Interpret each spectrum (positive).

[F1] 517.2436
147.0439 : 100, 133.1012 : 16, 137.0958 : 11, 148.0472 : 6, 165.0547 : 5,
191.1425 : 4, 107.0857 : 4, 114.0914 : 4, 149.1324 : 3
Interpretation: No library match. No formula scored well. Fragments with one fitting formula: 137.0958 C9H13O+. RT = 198 s

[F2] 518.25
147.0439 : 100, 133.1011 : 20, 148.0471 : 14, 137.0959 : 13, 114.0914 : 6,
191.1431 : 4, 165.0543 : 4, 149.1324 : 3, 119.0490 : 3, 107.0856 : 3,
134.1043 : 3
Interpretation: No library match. No formula scored well. Fragments with one fitting formula: 137.0959 C9H13O+, 114.0914 C6H12NO+. RT = 199 s

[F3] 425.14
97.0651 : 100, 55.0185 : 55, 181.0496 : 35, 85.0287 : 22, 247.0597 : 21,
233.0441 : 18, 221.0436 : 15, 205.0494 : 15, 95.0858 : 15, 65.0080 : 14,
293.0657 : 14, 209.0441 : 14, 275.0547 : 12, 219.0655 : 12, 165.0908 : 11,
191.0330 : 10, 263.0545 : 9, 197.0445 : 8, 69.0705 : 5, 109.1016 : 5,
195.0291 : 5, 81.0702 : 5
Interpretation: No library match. No formula scored well. Fragments with one fitting formula: 109.1016 C8H13+, 97.0651 C6H9O+, 95.0858 C7H11+, 85.0287 C4H5O2+. RT = 203 s

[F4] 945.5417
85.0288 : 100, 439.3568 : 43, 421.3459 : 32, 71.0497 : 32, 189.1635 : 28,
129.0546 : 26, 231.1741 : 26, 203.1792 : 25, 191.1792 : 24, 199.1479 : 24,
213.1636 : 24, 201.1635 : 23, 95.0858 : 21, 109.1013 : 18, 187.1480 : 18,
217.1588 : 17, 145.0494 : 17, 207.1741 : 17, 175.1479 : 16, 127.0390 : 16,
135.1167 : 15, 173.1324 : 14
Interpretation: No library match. No formula scored well. Fragments with one fitting formula: 173.1324 C13H17+, 129.0546 C6H9O3+, 127.0390 C6H7O3+, 109.1013 C8H13+, 95.0858 C7H11+, 85.0288 C4H5O2+, 71.0497 C4H7O+. RT = 205 s

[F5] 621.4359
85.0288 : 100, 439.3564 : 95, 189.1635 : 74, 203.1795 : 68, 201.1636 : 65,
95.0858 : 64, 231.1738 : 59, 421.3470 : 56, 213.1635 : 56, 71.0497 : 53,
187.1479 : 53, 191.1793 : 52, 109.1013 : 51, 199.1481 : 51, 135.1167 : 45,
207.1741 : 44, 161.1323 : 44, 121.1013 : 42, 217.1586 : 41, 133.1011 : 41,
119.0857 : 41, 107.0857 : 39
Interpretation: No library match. No formula scored well. Fragments with one fitting formula: 161.1323 C12H17+, 119.0857 C9H11+, 109.1013 C8H13+, 107.0857 C8H11+, 95.0858 C7H11+, 85.0288 C4H5O2+, 71.0497 C4H7O+. RT = 205 s

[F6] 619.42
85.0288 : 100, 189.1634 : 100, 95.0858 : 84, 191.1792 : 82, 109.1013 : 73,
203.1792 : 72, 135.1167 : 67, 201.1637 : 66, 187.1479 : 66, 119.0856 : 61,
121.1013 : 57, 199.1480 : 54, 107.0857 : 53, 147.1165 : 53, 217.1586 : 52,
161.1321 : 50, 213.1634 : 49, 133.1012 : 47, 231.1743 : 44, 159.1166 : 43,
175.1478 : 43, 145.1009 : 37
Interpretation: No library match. No formula scored well. Fragments with one fitting formula: 161.1321 C12H17+, 159.1166 C12H15+, 145.1009 C11H13+, 119.0856 C9H11+, 109.1013 C8H13+, 107.0857 C8H11+, 95.0858 C7H11+, 85.0288 C4H5O2+. RT = 205 s

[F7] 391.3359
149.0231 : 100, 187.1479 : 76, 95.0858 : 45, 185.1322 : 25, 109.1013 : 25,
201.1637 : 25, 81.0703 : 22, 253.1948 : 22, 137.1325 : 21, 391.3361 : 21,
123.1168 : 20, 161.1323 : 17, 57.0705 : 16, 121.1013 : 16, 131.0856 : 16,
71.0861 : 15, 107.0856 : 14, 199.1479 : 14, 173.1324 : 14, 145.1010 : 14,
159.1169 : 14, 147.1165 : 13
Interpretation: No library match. No formula scored well. Fragments with one fitting formula: 173.1324 C13H17+, 161.1323 C12H17+, 159.1169 C12H15+, 145.1010 C11H13+, 137.1325 C10H17+, 131.0856 C10H11+, 109.1013 C8H13+, 107.0856 C8H11+, 95.0858 C7H11+, 81.0703 C6H9+, 71.0861 C5H11+. RT = 206 s

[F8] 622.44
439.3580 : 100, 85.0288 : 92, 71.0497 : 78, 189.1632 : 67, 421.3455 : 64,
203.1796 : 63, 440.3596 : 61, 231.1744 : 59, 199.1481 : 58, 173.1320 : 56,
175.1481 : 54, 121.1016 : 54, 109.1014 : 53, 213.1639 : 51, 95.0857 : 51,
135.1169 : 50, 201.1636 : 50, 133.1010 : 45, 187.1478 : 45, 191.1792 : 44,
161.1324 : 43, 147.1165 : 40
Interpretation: Ion C36H61O8+, likely [M+H]+ of C36H60O8; structure open. The selected precursor is its M+1 isotope peak. RT = 206 s

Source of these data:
Sample origin: Euphorbiaceae
Acquired on: Q-Exactive Plus
Preparation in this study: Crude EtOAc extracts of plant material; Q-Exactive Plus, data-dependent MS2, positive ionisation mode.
Method: Q-Exactive Plus, ddMS2, positive mode
Extract: ethyl acetate
Material: plant crude extract
Setting: New Caledonia
Study: New Caledonian Euphorbiaceae part1
Keywords: euphorbiaceae, new-caledonia
MassIVE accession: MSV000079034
